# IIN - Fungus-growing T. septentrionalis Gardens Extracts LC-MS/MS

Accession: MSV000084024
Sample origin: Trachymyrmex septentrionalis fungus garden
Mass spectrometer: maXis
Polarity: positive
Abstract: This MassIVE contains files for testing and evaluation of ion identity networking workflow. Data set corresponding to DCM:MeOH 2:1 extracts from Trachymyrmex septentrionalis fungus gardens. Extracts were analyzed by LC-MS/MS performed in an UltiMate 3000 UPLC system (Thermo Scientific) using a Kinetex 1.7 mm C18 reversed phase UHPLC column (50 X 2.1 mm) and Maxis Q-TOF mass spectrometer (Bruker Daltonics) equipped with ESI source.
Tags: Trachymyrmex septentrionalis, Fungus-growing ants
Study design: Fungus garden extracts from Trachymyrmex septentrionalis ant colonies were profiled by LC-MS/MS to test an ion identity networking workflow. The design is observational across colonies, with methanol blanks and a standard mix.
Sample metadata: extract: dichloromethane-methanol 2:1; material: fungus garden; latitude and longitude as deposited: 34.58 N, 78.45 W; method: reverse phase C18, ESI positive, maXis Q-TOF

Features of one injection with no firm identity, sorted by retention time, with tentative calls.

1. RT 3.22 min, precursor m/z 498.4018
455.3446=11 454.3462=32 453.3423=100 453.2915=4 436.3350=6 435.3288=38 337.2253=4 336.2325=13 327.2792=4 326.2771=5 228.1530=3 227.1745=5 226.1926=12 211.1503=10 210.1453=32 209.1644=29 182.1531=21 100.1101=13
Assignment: Ion formula probably C25H56NO8+. This spectrum alone may not be enough to confirm it.
Peaks: 453.3423 = C23H49O8+ (loss of C2H7N) | 435.3288 = C23H47O7+ (loss of C2H9NO) | 182.1531 = C11H20NO+

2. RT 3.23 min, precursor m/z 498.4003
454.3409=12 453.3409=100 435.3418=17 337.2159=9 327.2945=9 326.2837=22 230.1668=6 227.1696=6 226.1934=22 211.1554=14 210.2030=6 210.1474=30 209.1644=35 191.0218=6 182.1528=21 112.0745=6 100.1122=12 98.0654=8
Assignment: Ion formula probably C25H56NO8+. This spectrum alone may not be enough to confirm it.
Peaks: 454.3409 = C22H48NO8+ (loss of C3H8) | 453.3409 = C23H49O8+ (loss of C2H7N) | 210.1474 = C12H20NO2+ | 182.1528 = C11H20NO+

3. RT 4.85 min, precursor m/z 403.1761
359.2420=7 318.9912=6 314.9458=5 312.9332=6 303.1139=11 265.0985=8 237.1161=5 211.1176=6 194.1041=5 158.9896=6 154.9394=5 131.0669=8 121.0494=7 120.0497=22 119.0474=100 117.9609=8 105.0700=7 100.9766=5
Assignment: The ion is C22H27O7+. A better scan would help confirm this. Some main peaks are unassigned, so the spectrum may be mixed.

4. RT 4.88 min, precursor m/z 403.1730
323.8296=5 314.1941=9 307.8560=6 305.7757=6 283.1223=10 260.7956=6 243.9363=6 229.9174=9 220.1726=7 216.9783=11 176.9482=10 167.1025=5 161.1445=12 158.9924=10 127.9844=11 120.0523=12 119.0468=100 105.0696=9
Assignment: The ion is C22H27O7+. A better scan would help confirm this. Some main peaks are unassigned, so the spectrum may be mixed.

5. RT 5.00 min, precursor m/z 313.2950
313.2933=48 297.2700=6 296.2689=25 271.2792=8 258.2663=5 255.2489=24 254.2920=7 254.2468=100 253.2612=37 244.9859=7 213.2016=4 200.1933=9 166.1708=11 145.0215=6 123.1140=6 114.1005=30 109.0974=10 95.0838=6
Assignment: C17H37N4O+; most likely C17H36N4O as [M+H]+. No structure assigned. A better scan would help confirm this.
Peaks: 313.2933 = precursor | 296.2689 = C17H34N3O+ (loss of NH3) | 254.2468 = C16H32NO+ (loss of CH5N3)
Possible structures for C17H36N4O [M+H]+ (probability): 1-(4-aminobutyl)guanidine dodecanoic acid, CCCCCCCCCCCC(=O)NCCCCN=C(N)N: 0.26 | 5-(diaminomethylideneamino)-N-undecylpentanamide, CCCCCCCCCCCNC(=O)CCCCN=C(N)N: 0.03 | none of these: 0.71

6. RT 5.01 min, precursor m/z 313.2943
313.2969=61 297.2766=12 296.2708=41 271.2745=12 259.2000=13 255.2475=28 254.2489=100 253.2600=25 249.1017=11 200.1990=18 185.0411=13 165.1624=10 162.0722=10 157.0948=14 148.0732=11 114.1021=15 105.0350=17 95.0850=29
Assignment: C17H37N4O+; most likely C17H36N4O as [M+H]+. No structure assigned.
Peaks: 313.2969 = precursor | 296.2708 = C17H34N3O+ (loss of NH3) | 271.2745 = C16H35N2O+ (loss of CH2N2) | 254.2489 = C16H32NO+ (loss of CH5N3) | 165.1624 = C12H21+ (loss of C5H16N4O) | 114.1021 = C5H12N3+ (loss of C12H25NO) | 95.0850 = C7H11+
Possible structures for C17H36N4O [M+H]+ (probability): 1-(4-aminobutyl)guanidine dodecanoic acid, CCCCCCCCCCCC(=O)NCCCCN=C(N)N: 0.30 | 5-(diaminomethylideneamino)-N-undecylpentanamide, CCCCCCCCCCCNC(=O)CCCCN=C(N)N: 0.05 | 2-[4-(diaminomethylideneamino)butyl]dodecanamide, CCCCCCCCCCC(CCCCN=C(N)N)C(N)=O: 0.03 | none of these: 0.62

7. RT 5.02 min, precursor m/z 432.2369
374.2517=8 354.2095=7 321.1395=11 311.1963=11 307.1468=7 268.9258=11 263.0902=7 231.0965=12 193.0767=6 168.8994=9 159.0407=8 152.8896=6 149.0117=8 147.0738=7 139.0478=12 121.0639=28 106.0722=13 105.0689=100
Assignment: C24H34NO6+; most likely C24H30O6 as [M+NH4]+. No structure assigned. A better scan would help confirm this.
Peaks: 263.0902 = C14H15O5+ (loss of C10H19NO) | 121.0639 = C8H9O+ | 105.0689 = C8H9+

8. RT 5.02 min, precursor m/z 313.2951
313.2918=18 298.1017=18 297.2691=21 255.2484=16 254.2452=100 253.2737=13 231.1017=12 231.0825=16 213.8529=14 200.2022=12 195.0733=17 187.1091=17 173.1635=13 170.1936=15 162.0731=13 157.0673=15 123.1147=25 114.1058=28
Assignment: Ion formula probably C17H37N4O+. A better scan would help confirm this. Some main peaks are unassigned, so the spectrum may be mixed.

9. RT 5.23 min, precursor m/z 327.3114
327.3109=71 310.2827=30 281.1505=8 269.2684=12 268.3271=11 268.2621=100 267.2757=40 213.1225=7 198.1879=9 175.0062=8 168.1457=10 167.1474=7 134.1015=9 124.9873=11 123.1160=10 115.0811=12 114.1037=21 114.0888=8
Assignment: C18H39N4O+; most likely C18H38N4O as [M+H]+. No structure assigned. A better scan would help confirm this.
Peaks: 327.3109 = precursor | 310.2827 = C18H36N3O+ (loss of NH3) | 268.2621 = C17H34NO+ (loss of CH5N3) | 123.1160 = C9H15+
Possible structures for C18H38N4O [M+H]+ (probability): N-[4-(diaminomethylideneamino)butyl]tridecanamide, CCCCCCCCCCCCC(=O)NCCCCNC(=N)N (in silico): 0.10 | none of these: 0.90

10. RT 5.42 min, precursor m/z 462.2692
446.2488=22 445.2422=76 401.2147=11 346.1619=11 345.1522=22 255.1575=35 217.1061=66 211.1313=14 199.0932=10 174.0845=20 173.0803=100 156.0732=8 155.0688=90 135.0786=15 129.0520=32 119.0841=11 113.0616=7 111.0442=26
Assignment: Ion formula probably C22H40NO9+.
Peaks: 445.2422 = C22H37O9+ (loss of NH3) | 401.2147 = C20H33O8+ (loss of C2H7NO) | 345.1522 = C16H25O8+ (loss of C6H15NO) | 255.1575 = C14H23O4+ | 217.1061 = C10H17O5+ | 211.1313 = C12H19O3+ | 173.0803 = C8H13O4+ | 155.0688 = C8H11O3+ | 119.0841 = C9H11+ | 111.0442 = C6H7O2+

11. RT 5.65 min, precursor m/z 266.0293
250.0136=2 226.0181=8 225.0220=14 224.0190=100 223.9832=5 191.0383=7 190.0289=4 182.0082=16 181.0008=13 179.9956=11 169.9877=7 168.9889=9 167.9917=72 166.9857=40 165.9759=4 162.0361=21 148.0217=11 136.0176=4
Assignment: Likely 3-(1,3-Benzothiazol-2-ylthio)pentane-2,4-dione, CC(=O)C(Sc1nc2ccccc2s1)C(C)=O (C12H11NO2S2, [M+H]+).
Peaks: 224.0190 = C10H10NOS2+ (loss of C2H2O) | 223.9832 = C9H6NO2S2+ (loss of C3H6) | 182.0082 = C8H8NS2+ (loss of C4H4O2) | 162.0361 = C9H8NS+ (loss of C3H4O2S) | 148.0217 = C8H6NS+ (loss of C4H6O2S)
Possible structures for C12H11NO2S2 [M+H]+ (probability): 3-(1,3-Benzothiazol-2-ylthio)pentane-2,4-dione, CC(=O)C(Sc1nc2ccccc2s1)C(C)=O: 0.73 | none of these: 0.27

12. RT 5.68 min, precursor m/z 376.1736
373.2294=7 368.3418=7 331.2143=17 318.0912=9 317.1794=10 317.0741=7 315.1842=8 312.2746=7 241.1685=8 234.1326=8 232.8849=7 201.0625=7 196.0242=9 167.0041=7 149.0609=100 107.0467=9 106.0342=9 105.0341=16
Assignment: Likely Triethylene glycol dibenzoate, O=C(OCCOCCOCCOC(=O)c1ccccc1)c1ccccc1 (C20H22O6, [M+NH4]+). Class: Benzene and substituted derivatives. A better scan would help confirm this.
Peaks: 234.1326 = C10H20NO5+ (loss of C10H6O) | 196.0242 = C8H6NO5+ (loss of C12H20O) | 149.0609 = C9H9O2+ | 105.0341 = C7H5O+ benzoyl
Possible structures for C20H22O6 [M+NH4]+ (probability): Triethylene glycol dibenzoate, O=C(OCCOCCOCCOC(=O)c1ccccc1)c1ccccc1: 0.90 | none of these: 0.10

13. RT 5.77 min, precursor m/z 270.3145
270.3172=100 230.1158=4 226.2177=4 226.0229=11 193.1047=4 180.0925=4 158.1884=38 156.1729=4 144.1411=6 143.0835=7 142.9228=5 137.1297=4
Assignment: Ion formula probably C18H40N+.

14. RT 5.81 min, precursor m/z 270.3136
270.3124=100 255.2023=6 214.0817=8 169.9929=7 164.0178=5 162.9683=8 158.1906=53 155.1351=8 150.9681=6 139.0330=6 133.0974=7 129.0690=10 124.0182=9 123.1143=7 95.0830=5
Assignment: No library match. Ranked ion formulas (unconfirmed): C18H40N+ 0.24. Low-mass fragments fit 158.1906 C10H24N+.

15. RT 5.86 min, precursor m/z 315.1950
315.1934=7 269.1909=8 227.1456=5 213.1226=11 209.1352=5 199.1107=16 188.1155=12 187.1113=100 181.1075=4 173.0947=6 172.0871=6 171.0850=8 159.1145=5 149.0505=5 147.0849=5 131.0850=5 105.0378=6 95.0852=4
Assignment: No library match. No confident formula.

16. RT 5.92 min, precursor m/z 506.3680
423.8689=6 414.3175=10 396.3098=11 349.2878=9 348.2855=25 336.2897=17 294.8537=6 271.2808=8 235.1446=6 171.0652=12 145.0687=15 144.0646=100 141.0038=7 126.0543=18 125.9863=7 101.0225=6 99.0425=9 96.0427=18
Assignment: Ion formula probably C26H52NO8+.
Peaks: 414.3175 = C23H44NO5+ (loss of C3H8O3) | 396.3098 = C23H42NO4+ (loss of C3H10O4) | 171.0652 = C8H11O4+ | 144.0646 = C6H10NO3+ | 141.0038 = C2H5O7+ | 126.0543 = C6H8NO2+ | 101.0225 = C4H5O3+

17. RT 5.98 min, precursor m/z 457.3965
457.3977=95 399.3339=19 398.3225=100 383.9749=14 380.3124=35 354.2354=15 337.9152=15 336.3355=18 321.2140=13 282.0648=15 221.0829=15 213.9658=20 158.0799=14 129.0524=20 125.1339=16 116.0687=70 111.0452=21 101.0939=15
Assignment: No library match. No confident formula. Losses from the precursor: C3H9N to 398.3225. Low-mass fragments fit 111.0452 C6H7O2+.

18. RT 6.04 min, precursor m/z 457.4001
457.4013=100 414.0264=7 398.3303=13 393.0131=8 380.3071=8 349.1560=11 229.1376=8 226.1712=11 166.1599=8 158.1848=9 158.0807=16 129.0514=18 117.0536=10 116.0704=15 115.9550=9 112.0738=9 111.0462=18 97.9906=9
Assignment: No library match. No confident formula. Low-mass fragments fit 166.1599 C11H20N+, 117.0536 C5H9O3+, 116.0704 C5H10NO2+.

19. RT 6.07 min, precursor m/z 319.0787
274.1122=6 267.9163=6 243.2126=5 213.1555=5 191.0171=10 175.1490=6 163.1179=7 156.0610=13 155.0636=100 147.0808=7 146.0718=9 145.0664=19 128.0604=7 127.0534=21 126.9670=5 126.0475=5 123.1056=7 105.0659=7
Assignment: C20H15O2S+; most likely C20H14O2S as [M+H]+. No structure assigned. Some main peaks are unassigned, so the spectrum may be mixed.

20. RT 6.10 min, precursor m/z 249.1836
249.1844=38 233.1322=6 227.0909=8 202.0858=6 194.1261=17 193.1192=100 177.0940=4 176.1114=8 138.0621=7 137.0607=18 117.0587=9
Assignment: The ion is C16H25O2+. A better scan would help confirm this. Some main peaks are unassigned, so the spectrum may be mixed.

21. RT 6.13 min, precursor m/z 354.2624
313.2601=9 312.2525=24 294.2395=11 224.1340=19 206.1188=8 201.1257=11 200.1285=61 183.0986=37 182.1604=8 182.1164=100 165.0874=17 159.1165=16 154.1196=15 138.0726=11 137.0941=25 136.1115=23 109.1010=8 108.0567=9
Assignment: C20H36NO4+; most likely C20H35NO4 as [M+H]+. No structure assigned.
Peaks: 312.2525 = C18H34NO3+ (loss of C2H2O) | 200.1285 = C10H18NO3+ (loss of C10H18O) | 182.1164 = C10H16NO2+ (loss of C10H20O2) | 159.1165 = C12H15+ (loss of C8H21NO4) | 136.1115 = C9H14N+ | 109.1010 = C8H13+

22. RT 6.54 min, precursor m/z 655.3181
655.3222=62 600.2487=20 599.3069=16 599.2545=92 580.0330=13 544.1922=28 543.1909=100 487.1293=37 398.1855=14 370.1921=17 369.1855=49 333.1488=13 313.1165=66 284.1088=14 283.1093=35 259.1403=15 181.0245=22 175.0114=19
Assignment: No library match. Ranked ion formulas (unconfirmed): C40H44N2NaO5+ 0.18. Losses from the precursor: C4H8 to 599.2545.

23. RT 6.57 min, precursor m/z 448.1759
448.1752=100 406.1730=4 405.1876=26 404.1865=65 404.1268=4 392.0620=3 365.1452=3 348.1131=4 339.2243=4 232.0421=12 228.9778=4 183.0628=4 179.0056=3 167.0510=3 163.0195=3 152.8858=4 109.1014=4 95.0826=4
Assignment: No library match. No confident formula. Losses from the precursor: CO2 to 404.1865. Low-mass fragments fit 109.1014 C8H13+.

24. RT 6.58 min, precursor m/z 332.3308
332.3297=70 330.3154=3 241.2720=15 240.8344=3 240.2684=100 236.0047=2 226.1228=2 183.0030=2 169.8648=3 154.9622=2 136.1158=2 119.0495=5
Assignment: [M]+ of C23H42N; probably Benzyl-dimethyl-tetradecylammonium, CCCCCCCCCCCCCC[N+](C)(C)Cc1ccccc1 or a near isomer. Class: Benzene and substituted derivatives. A better scan would help confirm this.
Peaks: 332.3297 = precursor | 240.2684 = C16H34N+ (loss of C7H8)
Possible structures for C23H42N [M]+ (probability): Benzyl-dimethyl-tetradecylammonium, CCCCCCCCCCCCCC[N+](C)(C)Cc1ccccc1: 0.86 | none of these: 0.14

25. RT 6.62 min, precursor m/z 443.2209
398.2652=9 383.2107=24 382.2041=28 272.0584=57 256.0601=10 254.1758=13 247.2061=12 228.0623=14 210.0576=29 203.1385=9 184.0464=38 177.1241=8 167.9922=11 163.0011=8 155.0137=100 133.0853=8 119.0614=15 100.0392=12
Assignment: Ion formula probably C21H35N2O6S+.
Peaks: 382.2041 = C20H32NO4S+ (loss of CH3NO2) | 272.0584 = C11H14NO5S+ (loss of C10H21NO) | 254.1758 = C14H24NO3+ (loss of C7H11NO3S) | 247.2061 = C17H27O+ (loss of C4H8N2O5S) | 210.0576 = C10H12NO2S+ | 203.1385 = C9H19N2O3+ | 177.1241 = C7H17N2O3+ | 119.0614 = C7H7N2+ | 100.0392 = C4H6NO2+
Possible structures for C21H34N2O6S [M+H]+ (probability): Cc1ccc(S(=O)(=O)NC(CC(C)C)C(=O)N2CCOCCOCCOCC2)cc1: 0.20 | none of these: 0.80
